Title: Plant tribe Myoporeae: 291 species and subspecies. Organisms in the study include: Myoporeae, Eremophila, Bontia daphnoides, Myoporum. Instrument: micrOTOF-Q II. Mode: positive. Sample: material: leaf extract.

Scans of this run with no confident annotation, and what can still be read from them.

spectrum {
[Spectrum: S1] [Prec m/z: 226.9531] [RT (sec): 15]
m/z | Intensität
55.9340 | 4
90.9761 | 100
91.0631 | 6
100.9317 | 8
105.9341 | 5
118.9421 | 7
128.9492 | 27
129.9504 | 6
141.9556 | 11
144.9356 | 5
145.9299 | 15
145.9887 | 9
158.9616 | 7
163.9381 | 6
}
Reads as inorganic or metal-containing ion.

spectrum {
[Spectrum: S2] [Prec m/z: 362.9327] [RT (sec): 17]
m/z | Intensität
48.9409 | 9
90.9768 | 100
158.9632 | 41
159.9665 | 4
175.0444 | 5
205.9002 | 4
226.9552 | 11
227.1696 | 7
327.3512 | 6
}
Probably not a sample metabolite as such: salt cluster ion, C2H9O10SNa6+.

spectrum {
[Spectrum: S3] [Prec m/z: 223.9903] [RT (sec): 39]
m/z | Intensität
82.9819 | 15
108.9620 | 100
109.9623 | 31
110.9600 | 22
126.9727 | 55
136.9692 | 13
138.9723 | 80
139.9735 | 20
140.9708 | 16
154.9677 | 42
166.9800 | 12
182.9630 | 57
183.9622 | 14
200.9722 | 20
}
Reads as inorganic or metal-containing ion.

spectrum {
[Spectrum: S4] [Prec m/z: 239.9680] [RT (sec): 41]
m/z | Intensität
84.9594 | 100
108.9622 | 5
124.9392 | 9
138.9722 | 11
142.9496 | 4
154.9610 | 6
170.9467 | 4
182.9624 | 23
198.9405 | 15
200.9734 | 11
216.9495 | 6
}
Reads as inorganic or metal-containing ion.

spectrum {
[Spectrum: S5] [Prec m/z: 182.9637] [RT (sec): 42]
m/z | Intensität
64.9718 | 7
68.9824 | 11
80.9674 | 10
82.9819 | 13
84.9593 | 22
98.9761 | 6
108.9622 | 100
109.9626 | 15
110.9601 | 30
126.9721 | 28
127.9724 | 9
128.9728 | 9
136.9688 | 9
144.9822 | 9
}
Reads as inorganic or metal-containing ion.

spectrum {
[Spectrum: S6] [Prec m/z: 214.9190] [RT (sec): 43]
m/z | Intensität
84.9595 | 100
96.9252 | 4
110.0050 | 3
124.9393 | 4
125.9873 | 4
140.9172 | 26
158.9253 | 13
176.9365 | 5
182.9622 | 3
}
Reads as inorganic or metal-containing ion.

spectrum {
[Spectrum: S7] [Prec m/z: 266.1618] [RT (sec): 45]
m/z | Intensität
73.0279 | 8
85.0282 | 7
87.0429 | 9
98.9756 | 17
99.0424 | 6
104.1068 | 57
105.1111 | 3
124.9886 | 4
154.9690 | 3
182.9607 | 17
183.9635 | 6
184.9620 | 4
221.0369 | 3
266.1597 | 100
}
Best ion formula, uncertain: C11H24NO6+. This spectrum alone may not be enough to confirm it.
Assigned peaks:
73.0279: C3H5O2+
85.0282: C4H5O2+
87.0429: C4H7O2+
99.0424: C5H7O2+
104.1068: C5H14NO+
266.1597: C11H24NO6+ (precursor)
Possible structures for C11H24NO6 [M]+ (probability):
C[N+](C)(C)CCOC1OC(CO)C(O)C(O)C1O 0.25
other 0.75

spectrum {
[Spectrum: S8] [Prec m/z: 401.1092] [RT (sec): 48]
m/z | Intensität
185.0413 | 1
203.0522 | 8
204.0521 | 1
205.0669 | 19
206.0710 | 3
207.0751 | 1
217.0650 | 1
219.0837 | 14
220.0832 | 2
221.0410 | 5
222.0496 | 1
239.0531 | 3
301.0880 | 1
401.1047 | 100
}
Mass differences fit C6H10O5 to 239.0531, C6H12O6 to 221.0410.

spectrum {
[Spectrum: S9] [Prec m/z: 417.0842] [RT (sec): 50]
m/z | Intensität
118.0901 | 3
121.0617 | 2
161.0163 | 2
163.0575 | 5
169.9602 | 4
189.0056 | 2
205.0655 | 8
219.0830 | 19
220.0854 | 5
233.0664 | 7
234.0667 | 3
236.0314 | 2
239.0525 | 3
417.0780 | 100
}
Ranked ion formulas (unconfirmed): C18H17ClF3N2O4+ (100% of fragment height).

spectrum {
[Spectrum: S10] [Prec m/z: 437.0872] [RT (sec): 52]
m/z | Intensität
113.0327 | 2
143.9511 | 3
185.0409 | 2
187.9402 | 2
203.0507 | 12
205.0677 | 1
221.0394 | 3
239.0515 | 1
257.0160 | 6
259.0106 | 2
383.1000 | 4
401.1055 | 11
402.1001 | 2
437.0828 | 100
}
Mass differences fit HCl to 401.1055. Small ions: 113.0327 C4H5N2O2+.

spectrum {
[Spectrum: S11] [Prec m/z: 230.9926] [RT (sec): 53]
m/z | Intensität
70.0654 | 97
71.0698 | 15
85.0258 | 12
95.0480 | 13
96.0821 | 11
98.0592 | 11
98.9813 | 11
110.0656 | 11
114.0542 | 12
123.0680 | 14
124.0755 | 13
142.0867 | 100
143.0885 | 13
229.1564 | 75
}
No confident match or formula.

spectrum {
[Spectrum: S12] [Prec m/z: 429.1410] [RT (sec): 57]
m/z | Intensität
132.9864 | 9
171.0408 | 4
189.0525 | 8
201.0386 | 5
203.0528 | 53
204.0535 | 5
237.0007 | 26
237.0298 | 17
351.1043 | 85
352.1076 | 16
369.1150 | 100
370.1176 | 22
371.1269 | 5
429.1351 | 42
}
[M+Na]+ of C17H26O11; a weak lead is 8-O-acetylharpagide, CC(=O)OC1(C)CC(O)C2(O)C=COC(OC3OC(CO)C(O)C(O)C3O)C12 or something close to it. Likely class: Prenol lipids.
Assigned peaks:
171.0408: C9H8NaO2+
201.0386: C8H9O6+
237.0007: C8H6NaO7+
369.1150: C15H22NaO9+ (C2H4O2 lost)
371.1269: C15H24NaO9+ (C2H2O2 lost)
429.1351: C17H26NaO11+ (precursor)
Possible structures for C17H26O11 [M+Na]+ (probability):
8-O-acetylharpagide, CC(=O)OC1(C)CC(O)C2(O)C=COC(OC3OC(CO)C(O)C(O)C3O)C12 0.35
other 0.65

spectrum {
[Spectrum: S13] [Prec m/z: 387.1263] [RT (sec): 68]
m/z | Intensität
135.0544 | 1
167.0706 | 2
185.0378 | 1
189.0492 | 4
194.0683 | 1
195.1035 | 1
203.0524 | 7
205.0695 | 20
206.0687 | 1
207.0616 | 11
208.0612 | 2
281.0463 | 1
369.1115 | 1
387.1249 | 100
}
[M+Na]+ of C15H24O10; a weak lead is Harpagide, CC1(O)CC(O)C2(O)C=COC(OC3OC(CO)C(O)C(O)C3O)C12 or something close to it.
Assigned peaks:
167.0706: C9H11O3+
203.0524: C6H12NaO6+
207.0616: C9H12NaO4+
281.0463: C7H14NaO10+
369.1115: C15H22NaO9+ (H2O lost)
387.1249: C15H24NaO10+ (precursor)
Possible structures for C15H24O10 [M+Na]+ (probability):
Harpagide, CC1(O)CC(O)C2(O)C=COC(OC3OC(CO)C(O)C(O)C3O)C12 0.15
other 0.85

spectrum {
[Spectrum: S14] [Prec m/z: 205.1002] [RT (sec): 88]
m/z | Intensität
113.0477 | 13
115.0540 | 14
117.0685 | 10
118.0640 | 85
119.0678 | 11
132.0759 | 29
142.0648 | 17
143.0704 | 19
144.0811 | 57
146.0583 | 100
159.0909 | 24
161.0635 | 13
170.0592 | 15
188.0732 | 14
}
Ion C11H13N2O2+, likely [M+H]+ of C11H12N2O2; structure open. Likely class: Indoles and derivatives.
Assigned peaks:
115.0540: C9H7+ (C2H6N2O2 lost)
117.0685: C9H9+ (C2H4N2O2 lost)
118.0640: C8H8N+ (C3H5NO2 lost)
142.0648: C10H8N+ (CH5NO2 lost)
144.0811: C10H10N+ (CH3NO2 lost)
146.0583: C9H8NO+ (C2H5NO lost)
159.0909: C10H11N2+ (CH2O2 lost)
170.0592: C11H8NO+ (H2O + NH3 lost)
Possible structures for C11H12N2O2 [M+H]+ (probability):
Tryptophan, NC(Cc1c[nH]c2ccccc12)C(=O)O 0.36
2-amino-3-(1H-indol-4-yl)propanoic acid, NC(Cc1cccc2[nH]ccc12)C(=O)O 0.03
other 0.61

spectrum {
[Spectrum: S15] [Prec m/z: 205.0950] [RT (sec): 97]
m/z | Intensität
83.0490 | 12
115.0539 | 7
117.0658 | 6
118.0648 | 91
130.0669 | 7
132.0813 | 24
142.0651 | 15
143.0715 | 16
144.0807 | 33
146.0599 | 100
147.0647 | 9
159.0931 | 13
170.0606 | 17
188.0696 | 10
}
No confident match or formula.

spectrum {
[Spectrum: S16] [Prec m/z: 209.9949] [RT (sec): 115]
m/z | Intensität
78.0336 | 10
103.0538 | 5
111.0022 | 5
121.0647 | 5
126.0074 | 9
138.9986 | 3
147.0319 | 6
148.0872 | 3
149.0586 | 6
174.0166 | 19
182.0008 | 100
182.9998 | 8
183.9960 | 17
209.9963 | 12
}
Mass differences fit HCl to 174.0166. Ranked ion formulas (unconfirmed): C9H5ClNO3+ (40% of fragment height).

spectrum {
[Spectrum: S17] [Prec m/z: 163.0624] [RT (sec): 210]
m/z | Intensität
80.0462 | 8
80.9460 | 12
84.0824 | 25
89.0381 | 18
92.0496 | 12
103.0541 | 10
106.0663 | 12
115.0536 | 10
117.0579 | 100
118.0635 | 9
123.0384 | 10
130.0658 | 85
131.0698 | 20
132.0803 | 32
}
Small ions: 103.0541 C8H7+, 92.0496 C6H6N+.

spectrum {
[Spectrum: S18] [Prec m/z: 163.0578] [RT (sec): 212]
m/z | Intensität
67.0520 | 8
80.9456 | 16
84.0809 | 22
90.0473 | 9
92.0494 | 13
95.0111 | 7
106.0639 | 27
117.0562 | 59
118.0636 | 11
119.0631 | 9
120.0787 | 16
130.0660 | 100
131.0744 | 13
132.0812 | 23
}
No confident match or formula.

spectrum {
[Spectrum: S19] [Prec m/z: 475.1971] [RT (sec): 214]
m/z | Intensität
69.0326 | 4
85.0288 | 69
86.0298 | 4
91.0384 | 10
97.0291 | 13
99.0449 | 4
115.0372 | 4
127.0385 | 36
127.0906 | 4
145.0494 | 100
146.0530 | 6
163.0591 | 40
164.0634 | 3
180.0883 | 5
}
[M+NH4]+ of C20H27NO11; a weak lead is amygdalin, N#CC(OC1OC(COC2OC(CO)C(O)C(O)C2O)C(O)C(O)C1O)c1ccccc1 or something close to it.
Assigned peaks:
85.0288: C4H5O2+
91.0384: C3H7O3+
97.0291: C5H5O2+
99.0449: C5H7O2+
115.0372: C5H7O3+
127.0385: C6H7O3+
145.0494: C6H9O4+
163.0591: C6H11O5+
Possible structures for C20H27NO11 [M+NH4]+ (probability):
amygdalin, N#CC(OC1OC(COC2OC(CO)C(O)C(O)C2O)C(O)C(O)C1O)c1ccccc1 0.57
Eucalyptosin A, N#CC(OC1OC(CO)C(O)C(O)C1OC1OC(CO)C(O)C(O)C1O)c1ccccc1 0.08
N#CC(OC1OC(CO)C(OC2OC(CO)C(O)C(O)C2O)C(O)C1O)c1ccccc1 0.04
other 0.31

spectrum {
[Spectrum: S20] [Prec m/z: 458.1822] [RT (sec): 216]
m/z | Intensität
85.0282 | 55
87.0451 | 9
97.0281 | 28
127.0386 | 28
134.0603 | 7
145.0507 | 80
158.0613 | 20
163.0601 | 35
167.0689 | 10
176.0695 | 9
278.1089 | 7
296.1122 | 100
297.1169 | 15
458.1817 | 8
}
Small ions: 87.0451 C4H7O2+, 85.0282 C4H5O2+.

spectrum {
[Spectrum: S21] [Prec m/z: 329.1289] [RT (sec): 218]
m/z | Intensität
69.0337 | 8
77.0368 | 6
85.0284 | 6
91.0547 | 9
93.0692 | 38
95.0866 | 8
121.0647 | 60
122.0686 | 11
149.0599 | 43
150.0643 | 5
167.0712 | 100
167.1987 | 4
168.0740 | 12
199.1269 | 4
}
Ion C15H21O8+, likely [M+H]+ of C15H20O8; structure open.
Assigned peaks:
69.0337: C4H5O+
85.0284: C4H5O2+
91.0547: C7H7+
93.0692: C7H9+
95.0866: C7H11+
121.0647: C8H9O+
149.0599: C9H9O2+
167.0712: C9H11O3+

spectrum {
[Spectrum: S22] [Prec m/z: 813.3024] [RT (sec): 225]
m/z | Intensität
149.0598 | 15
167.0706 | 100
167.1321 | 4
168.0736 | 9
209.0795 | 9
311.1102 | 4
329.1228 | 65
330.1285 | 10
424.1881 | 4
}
No confident match or formula.

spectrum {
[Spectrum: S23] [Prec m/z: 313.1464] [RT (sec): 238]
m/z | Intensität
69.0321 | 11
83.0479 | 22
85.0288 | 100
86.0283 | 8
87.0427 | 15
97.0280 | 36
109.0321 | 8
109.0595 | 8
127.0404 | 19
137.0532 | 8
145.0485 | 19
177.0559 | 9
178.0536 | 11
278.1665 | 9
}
Small ions: 87.0427 C4H7O2+, 85.0288 C4H5O2+.

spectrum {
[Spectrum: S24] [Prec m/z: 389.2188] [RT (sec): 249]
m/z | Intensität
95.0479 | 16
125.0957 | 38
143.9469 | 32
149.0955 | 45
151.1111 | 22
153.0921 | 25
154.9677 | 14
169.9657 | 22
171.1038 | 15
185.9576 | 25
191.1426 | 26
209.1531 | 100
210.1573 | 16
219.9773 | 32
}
Ion C19H33O8+, likely [M+H]+ of C19H32O8; structure open. Likely class: Fatty Acyls.
Assigned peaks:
95.0479: C6H7O+
125.0957: C8H13O+
149.0955: C10H13O+
151.1111: C10H15O+
153.0921: C9H13O2+
191.1426: C13H19O+
209.1531: C13H21O2+
Possible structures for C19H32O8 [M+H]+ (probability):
icariside B5, CC1=CC(=O)CC(C)(C)C1(O)CCC(C)OC1OC(CO)C(O)C(O)C1O 0.15
CC(=O)CCC1=C(C)C(OC2OC(CO)C(O)C(O)C2O)C(O)CC1(C)C 0.04
other 0.81

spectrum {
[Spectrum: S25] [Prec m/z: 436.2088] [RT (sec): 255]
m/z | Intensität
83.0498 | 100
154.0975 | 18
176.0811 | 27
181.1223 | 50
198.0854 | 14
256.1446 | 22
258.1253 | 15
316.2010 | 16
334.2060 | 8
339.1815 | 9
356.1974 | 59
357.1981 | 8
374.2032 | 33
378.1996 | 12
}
Mass differences fit C6H12O6 to 256.1446. Ranked ion formulas (unconfirmed): C21H30N3O7+ (97% of fragment height).

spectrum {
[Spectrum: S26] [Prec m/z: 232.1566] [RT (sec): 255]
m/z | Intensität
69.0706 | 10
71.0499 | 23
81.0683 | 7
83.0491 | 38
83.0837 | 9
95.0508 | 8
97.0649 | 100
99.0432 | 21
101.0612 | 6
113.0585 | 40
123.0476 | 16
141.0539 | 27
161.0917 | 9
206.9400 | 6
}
Ion C11H22NO4+, likely [M+NH4]+ of C11H18O4; structure open.
Assigned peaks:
69.0706: C5H9+
71.0499: C4H7O+
81.0683: C6H9+
83.0491: C5H7O+
97.0649: C6H9O+
99.0432: C5H7O2+
113.0585: C6H9O2+

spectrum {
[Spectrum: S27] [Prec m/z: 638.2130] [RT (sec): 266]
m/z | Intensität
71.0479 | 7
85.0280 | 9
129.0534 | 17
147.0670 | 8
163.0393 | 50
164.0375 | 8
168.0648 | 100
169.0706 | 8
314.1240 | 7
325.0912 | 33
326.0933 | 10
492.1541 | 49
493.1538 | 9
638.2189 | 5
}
Ion C29H36NO15+, likely [M+H]+ of C29H35NO15; structure open.
Assigned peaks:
71.0479: C4H7O+
85.0280: C4H5O2+
129.0534: C6H9O3+
163.0393: C9H7O3+
168.0648: C8H10NO3+
314.1240: C14H20NO7+
325.0912: C15H17O8+
493.1538: C20H29O14+

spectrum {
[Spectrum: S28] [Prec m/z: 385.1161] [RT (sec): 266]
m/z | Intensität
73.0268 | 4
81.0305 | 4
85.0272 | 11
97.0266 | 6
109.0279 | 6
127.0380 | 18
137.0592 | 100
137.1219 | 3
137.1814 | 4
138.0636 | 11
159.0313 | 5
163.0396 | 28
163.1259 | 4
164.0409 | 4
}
Ion C17H21O10+, likely [M+H]+ of C17H20O10; structure open.
Assigned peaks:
73.0268: C3H5O2+
85.0272: C4H5O2+
97.0266: C5H5O2+
109.0279: C6H5O2+
127.0380: C6H7O3+
137.0592: C8H9O2+
163.0396: C9H7O3+

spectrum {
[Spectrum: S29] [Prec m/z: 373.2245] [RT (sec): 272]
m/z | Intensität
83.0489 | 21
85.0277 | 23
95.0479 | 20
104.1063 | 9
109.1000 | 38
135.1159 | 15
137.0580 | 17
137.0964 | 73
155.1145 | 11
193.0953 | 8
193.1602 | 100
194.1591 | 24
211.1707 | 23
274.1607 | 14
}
Ion C19H33O7+, likely [M+H]+ of C19H32O7; structure open. Likely class: Fatty Acyls.
Assigned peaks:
83.0489: C5H7O+
85.0277: C4H5O2+
95.0479: C6H7O+
109.1000: C8H13+
135.1159: C10H15+
137.0580: C8H9O2+
137.0964: C9H13O+
211.1707: C13H23O2+
